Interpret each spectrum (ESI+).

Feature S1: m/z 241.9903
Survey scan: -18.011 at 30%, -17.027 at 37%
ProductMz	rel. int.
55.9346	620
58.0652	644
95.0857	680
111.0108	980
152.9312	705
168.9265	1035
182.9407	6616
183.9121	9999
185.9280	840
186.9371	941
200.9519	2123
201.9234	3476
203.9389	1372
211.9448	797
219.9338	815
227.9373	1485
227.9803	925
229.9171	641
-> Likely inorganic or metal-containing ion. Eluted at 14.3 min. CE 32.

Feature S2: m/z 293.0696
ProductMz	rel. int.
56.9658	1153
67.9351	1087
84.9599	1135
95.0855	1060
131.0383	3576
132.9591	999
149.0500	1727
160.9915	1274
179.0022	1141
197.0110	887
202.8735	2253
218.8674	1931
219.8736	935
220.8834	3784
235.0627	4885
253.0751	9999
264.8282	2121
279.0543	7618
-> By mass alone: 95.0855 C7H11+. The spectrum may be mixed. Eluted at 14.3 min. CE 32.

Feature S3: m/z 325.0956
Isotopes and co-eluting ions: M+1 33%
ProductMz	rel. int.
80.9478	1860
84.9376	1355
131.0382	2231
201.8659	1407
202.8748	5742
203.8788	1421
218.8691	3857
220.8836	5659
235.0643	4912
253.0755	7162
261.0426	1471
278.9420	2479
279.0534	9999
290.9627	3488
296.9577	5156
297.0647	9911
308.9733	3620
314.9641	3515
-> Losses from the precursor: C2H4 to 297.0647, C2H6O to 279.0534. Eluted at 14.3 min. CE 32.

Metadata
Source: Homo sapiens
MS platform: Thermo Q Exactive HF-X Orbitrap
Material: NIST SRM 1950 blood plasma
Run type: standard
Sample: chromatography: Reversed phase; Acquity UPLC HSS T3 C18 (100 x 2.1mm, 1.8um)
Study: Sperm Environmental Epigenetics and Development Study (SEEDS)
